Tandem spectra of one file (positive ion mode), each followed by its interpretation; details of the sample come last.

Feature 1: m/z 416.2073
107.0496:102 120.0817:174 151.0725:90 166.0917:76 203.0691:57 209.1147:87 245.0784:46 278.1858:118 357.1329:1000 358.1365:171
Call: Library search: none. No confident formula. Mass differences fit C3H9N to 357.1329. Small ions: 107.0496 C7H7O+. Observed at 3.9 min.

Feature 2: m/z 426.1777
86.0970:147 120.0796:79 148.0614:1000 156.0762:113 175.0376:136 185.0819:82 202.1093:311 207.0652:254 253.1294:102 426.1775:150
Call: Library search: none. No confident formula. Small ions: 156.0762 C6H10N3O2+, 86.0970 C5H12N+. Observed at 3.7 min.

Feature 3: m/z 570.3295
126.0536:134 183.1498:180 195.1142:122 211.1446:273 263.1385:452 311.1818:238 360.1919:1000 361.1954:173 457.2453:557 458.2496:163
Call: C30H44N5O6+; most likely C30H43N5O6 as [M+H]+. No structure assigned. Observed at 4.1 min.
Peak formulas, by exact mass: m/z 126.0536 C4H6N4O+•; m/z 183.1498 C10H19N2O+; m/z 211.1446 C11H19N2O2+; m/z 263.1385 C14H19N2O3+; m/z 360.1919 C19H26N3O4+; m/z 457.2453 C24H33N4O5+ loss of C6H11NO
Chance of each structure for C30H43N5O6 [M+H]+: 30% CC(C)CC(N)C(=O)N1CCCC1C(=O)N1CCCC1C(=O)N1CCCC1C(=O)NC(Cc1ccccc1)C(=O)O; 7% CCC(C)C(N)C(=O)N1CCCC1C(=O)N1CCCC1C(=O)N1CCCC1C(=O)NC(Cc1ccccc1)C(=O)O (in silico); 63% something else

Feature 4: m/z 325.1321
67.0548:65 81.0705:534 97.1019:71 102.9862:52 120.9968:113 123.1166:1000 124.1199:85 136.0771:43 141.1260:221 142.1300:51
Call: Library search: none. No confident formula. Small ions: 123.1166 C9H15+, 81.0705 C6H9+, 67.0548 C5H7+. Observed at 3.9 min.

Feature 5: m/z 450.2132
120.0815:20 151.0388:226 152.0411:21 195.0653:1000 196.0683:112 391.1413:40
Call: C23H32NO8+; most likely C23H32NO8 as [M]+. No structure assigned. Class: Benzene and substituted derivatives. Observed at 3.0 min.
Peak formulas, by exact mass: m/z 151.0388 C8H7O3+; m/z 195.0653 C10H11O4+
Chance of each structure for C23H32NO8 [M]+: 20% COc1cc(C(O)C(CO)Oc2ccc(C(=O)OCC[N+](C)(C)C)cc2OC)ccc1O (in silico); 80% something else

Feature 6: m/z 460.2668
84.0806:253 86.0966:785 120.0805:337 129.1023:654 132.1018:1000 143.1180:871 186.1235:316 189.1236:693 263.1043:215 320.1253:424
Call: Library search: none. No confident formula. Small ions: 143.1180 C7H15N2O+, 132.1018 C6H14NO2+, 129.1023 C6H13N2O+, 120.0805 C8H10N+, 86.0966 C5H12N+, 84.0806 C5H10N+. Observed at 4.4 min.

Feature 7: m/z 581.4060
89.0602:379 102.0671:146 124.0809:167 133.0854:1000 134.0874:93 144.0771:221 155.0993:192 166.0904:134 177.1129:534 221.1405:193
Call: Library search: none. No confident formula. Small ions: 89.0602 C4H9O2+. Observed at 7.1 min.

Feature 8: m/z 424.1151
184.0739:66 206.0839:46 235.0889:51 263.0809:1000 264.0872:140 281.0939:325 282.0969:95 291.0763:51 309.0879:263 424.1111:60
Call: C21H18N3O7+; most likely C21H17N3O7 as [M+H]+. No structure assigned. Observed at 4.7 min.
Peak formulas, by exact mass: m/z 263.0809 C16H11N2O2+ loss of C5H7NO5; m/z 281.0939 C19H11N3+•; m/z 291.0763 C17H11N2O3+ loss of C4H7NO4; m/z 309.0879 C17H13N2O4+ loss of C4H5NO3; m/z 424.1111 C21H18N3O7+ (precursor)
Chance of each structure for C21H17N3O7 [M+H]+: 17% O=C(O)CC(NC(=O)c1cc2c([nH]c3ccccc32)c(-c2ccc(CO)o2)n1)C(=O)O (in silico); 83% something else

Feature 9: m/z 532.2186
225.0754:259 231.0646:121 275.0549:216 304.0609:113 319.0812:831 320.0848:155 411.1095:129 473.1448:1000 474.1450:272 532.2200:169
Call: C27H34NO10+; most likely C27H34NO10 as [M]+. No structure assigned. Observed at 3.6 min.
Peak formulas, by exact mass: m/z 225.0754 C11H13O5+; m/z 231.0646 C13H11O4+; m/z 275.0549 C14H11O6+; m/z 319.0812 C16H15O7+; m/z 473.1448 C24H25O10+ loss of C3H9N; m/z 532.2200 C27H34NO10+ (precursor)
Chance of each structure for C27H34NO10 [M]+: 12% COc1cc(C2c3c(cc(OC)c(O)c3OC)C=C(C(=O)O)C2C(=O)OCC[N+](C)(C)C)cc(OC)c1O (in silico); 88% something else

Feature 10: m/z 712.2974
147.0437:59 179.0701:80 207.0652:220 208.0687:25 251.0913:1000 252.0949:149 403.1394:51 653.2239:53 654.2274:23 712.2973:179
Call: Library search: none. No confident formula. Observed at 4.6 min.

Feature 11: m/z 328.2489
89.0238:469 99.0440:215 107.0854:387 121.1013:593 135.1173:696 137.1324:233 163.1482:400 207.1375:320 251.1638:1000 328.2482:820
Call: Ion formula probably C18H34NO4+. Observed at 3.6 min.
Peak formulas, by exact mass: m/z 89.0238 C3H5O3+; m/z 99.0440 C5H7O2+; m/z 107.0854 C8H11+; m/z 121.1013 C9H13+; m/z 135.1173 C10H15+ loss of C8H19NO4; m/z 137.1324 C10H17+ loss of C8H17NO4; m/z 163.1482 C12H19+ loss of C6H15NO4; m/z 251.1638 C15H23O3+ loss of C3H11NO; m/z 328.2482 C18H34NO4+ (precursor)

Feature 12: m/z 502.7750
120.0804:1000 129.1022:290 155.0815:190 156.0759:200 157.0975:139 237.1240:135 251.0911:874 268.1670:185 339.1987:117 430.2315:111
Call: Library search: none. No confident formula. Small ions: 157.0975 C7H13N2O2+, 155.0815 C7H11N2O2+, 129.1022 C6H13N2O+, 120.0804 C8H10N+. Observed at 3.7 min.

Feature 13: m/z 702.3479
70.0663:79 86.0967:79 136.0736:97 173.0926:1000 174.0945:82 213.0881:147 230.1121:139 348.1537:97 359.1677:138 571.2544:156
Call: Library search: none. No confident formula. Small ions: 86.0967 C5H12N+. Observed at 4.3 min.

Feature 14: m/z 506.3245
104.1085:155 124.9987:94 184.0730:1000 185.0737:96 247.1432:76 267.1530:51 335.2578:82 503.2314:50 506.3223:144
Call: A weak lead: LPE 20:2, C25H48NO7P, [M+H]+. A better scan would help confirm this. Observed at 6.6 min.
Peak formulas, by exact mass: m/z 184.0730 C5H15NO4P+; m/z 335.2578 C21H35O3+ loss of C4H14NO4P; m/z 506.3223 C25H49NO7P+ (precursor)

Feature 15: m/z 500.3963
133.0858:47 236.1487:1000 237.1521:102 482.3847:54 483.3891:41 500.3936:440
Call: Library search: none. Tentative formulas, best first: C28H54NO6+, score 0.64. The first would be C28H53NO6 as [M+H]+. Assuming C28H54NO6+: main product ions: 482.3847 C28H52NO5+, 236.1487 C10H22NO5+. Observed at 7.5 min.

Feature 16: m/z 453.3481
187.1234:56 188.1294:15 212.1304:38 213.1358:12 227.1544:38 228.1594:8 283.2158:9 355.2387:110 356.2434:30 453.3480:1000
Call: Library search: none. Tentative formulas, best first: C29H45N2O2+, score 0.43. Observed at 6.6 min.

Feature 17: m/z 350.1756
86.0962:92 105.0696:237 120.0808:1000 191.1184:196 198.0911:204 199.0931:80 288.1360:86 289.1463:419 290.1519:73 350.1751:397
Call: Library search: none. No confident formula. Small ions: 120.0808 C8H10N+, 105.0696 C8H9+, 86.0962 C5H12N+. Observed at 3.8 min.

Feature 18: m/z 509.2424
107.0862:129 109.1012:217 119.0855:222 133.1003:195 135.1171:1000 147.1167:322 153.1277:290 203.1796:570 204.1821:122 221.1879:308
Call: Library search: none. No confident formula. Small ions: 153.1277 C10H17O+, 147.1167 C11H15+, 135.1171 C10H15+, 119.0855 C9H11+, 109.1012 C8H13+. Observed at 4.3 min.

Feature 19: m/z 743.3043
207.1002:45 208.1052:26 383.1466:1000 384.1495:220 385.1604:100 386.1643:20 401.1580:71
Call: Ion formula probably C40H48NaO12+. Observed at 5.7 min.
Peak formulas, by exact mass: m/z 383.1466 C20H24NaO6+; m/z 385.1604 C20H26NaO6+

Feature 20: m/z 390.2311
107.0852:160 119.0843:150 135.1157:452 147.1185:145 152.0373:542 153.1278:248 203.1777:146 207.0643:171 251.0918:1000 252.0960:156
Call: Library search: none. No confident formula. Small ions: 153.1278 C10H17O+, 107.0852 C8H11+. Observed at 4.0 min.

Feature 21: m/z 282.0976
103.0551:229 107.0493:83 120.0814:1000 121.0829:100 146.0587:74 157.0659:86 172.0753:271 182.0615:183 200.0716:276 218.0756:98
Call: C13H16NO6+; most likely C13H15NO6 as [M+H]+. No structure assigned. A better scan would help confirm this. Observed at 3.4 min.
Peak formulas, by exact mass: m/z 103.0551 C8H7+ loss of C5H9NO6; m/z 107.0493 C7H7O+ loss of C6H9NO5; m/z 120.0814 C8H10N+ loss of C5H6O6; m/z 172.0753 C11H10NO+ loss of C2H6O5
Chance of each structure for C13H15NO6 [M+H]+: 14% O=C(O)CC(O)C(=O)NC(Cc1ccccc1)C(=O)O (in silico); 6% O=C(CC(O)C(=O)O)NC(Cc1ccccc1)C(=O)O (in silico); 80% something else

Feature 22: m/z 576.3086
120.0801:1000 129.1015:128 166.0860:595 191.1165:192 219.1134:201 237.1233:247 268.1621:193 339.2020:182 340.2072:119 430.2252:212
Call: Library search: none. No confident formula. Small ions: 120.0801 C8H10N+. Observed at 4.3 min.

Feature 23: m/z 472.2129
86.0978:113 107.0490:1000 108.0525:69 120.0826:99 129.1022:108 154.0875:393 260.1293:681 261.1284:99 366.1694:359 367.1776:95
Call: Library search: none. No confident formula. Small ions: 129.1022 C6H13N2O+, 107.0490 C7H7O+. Observed at 3.9 min.

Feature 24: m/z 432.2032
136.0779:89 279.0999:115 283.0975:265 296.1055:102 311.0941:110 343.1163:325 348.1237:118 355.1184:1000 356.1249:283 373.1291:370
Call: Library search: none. No confident formula. Mass differences fit C3H9N to 373.1291. Observed at 3.7 min.

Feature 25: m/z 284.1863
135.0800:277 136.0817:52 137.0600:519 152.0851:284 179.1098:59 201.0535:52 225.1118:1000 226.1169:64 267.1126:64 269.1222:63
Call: Ion formula probably C15H26NO4+. A better scan would help confirm this. Observed at 3.6 min.
Peak formulas, by exact mass: m/z 135.0800 C9H11O+ loss of C6H15NO3; m/z 137.0600 C8H9O2+ loss of C7H17NO2; m/z 225.1118 C12H17O4+ loss of C3H9N

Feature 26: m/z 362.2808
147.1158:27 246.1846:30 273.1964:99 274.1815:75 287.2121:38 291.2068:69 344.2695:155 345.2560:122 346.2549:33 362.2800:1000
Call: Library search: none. No confident formula. Mass differences fit H2O to 344.2695. Observed at 4.4 min.

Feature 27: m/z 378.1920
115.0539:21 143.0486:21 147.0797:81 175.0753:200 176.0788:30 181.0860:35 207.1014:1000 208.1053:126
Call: C20H28NO6+; most likely C20H24O6 as [M+NH4]+. No structure assigned. Observed at 5.6 min.
Peak formulas, by exact mass: m/z 147.0797 C10H11O+; m/z 175.0753 C11H11O2+; m/z 207.1014 C12H15O3+ loss of C8H13NO3
Chance of each structure for C20H24O6 [M+NH4]+: 18% COc1cc(C2CC(C)c3cc(OC)c(O)c(OC)c32)cc(OC)c1O; 9% COc1cc(C=CC(C)c2cc(OC)c(O)c(OC)c2)cc(OC)c1O; 3% COc1cc(C2CCCc3cc(OC)c(O)c(OC)c32)cc(OC)c1O (in silico); 70% something else

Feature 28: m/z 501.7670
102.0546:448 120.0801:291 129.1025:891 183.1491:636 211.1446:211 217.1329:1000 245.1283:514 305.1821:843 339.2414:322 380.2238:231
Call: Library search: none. No confident formula. Small ions: 129.1025 C6H13N2O+, 120.0801 C8H10N+, 102.0546 C4H8NO2+. Observed at 3.6 min.

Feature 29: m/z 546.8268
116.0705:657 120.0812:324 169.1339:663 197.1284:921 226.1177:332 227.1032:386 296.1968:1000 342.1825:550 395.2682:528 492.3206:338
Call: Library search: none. No confident formula. Small ions: 169.1339 C9H17N2O+, 120.0812 C8H10N+, 116.0705 C5H10NO2+. Observed at 4.7 min.

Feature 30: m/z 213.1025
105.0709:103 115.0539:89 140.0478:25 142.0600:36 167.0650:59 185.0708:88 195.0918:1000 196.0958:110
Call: C13H13N2O+; most likely C13H12N2O as [M+H]+. No structure assigned. A better scan would help confirm this. Observed at 3.4 min.
Peak formulas, by exact mass: m/z 115.0539 C9H7+ loss of C4H6N2O; m/z 185.0708 C11H9N2O+ loss of C2H4; m/z 195.0918 C13H11N2+ loss of H2O
Chance of each structure for C13H12N2O [M+H]+: 21% Cordysinin C, CC(O)c1nccc2c1[nH]c1ccccc12; 15% 2-(9H-beta-Carbolin-1-yl)ethanol, OCCc1nccc2c1[nH]c1ccccc12; 5% 2-(1H-perimidin-2-yl)ethanol, OCCC1=Nc2cccc3cccc(c23)N1; 5% 1-(1H-perimidin-2-yl)ethanol, CC(O)C1=Nc2cccc3cccc(c23)N1; 54% something else

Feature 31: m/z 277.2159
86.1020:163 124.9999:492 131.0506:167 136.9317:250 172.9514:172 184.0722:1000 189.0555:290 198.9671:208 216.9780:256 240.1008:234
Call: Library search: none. No confident formula. Observed at 6.7 min.

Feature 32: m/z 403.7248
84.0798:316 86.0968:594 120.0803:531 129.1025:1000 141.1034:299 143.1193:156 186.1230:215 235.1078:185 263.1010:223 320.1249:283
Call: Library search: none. No confident formula. Small ions: 129.1025 C6H13N2O+, 120.0803 C8H10N+, 86.0968 C5H12N+. Observed at 3.8 min.

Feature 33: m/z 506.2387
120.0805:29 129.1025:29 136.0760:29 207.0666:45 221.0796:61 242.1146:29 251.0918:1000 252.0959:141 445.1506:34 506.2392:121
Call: Ion formula probably C26H36NO9+. Observed at 3.8 min.
Peak formulas, by exact mass: m/z 251.0918 C13H15O5+; m/z 506.2392 C26H36NO9+ (precursor)

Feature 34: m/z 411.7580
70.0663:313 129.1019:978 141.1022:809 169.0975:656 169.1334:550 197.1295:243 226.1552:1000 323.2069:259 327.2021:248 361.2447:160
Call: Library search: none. No confident formula. Small ions: 169.1334 C9H17N2O+, 169.0975 C8H13N2O2+, 141.1022 C7H13N2O+. Observed at 3.3 min.

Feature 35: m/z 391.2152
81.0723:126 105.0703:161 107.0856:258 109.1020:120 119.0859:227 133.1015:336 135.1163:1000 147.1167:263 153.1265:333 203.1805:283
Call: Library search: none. No confident formula. Small ions: 147.1167 C11H15+, 135.1163 C10H15+, 133.1015 C10H13+, 119.0859 C9H11+, 107.0856 C8H11+, 105.0703 C8H9+. Observed at 4.5 min.

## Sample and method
Source given for the study: food metagenome
MS platform: maXis
Material: food
Method: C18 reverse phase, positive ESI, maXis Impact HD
Extract: ethanol-water
Dataset: GFOP - Food - Plate1-26;28
Tags: Food, Global FoodOmics, GFOP, Beverage
